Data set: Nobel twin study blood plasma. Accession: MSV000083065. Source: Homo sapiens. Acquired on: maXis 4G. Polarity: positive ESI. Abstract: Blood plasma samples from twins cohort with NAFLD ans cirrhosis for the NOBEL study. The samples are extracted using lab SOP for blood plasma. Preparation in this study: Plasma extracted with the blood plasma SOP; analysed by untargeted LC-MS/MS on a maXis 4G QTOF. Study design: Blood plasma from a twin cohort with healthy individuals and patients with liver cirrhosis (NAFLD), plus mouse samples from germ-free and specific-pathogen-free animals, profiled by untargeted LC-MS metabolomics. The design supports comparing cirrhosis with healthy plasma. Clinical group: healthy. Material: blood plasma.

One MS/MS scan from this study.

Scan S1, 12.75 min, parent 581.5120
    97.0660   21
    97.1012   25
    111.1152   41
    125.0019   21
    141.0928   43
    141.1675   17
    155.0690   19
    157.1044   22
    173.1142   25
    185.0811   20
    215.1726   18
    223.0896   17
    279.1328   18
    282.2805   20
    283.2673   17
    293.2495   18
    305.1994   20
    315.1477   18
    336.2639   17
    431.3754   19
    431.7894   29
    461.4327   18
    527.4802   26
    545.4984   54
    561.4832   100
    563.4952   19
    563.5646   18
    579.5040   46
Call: Losses from the precursor: 3 H2O to 527.4802. Small ions: 97.1012 C7H13+, 97.0660 C6H9O+. No confident formula. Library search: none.
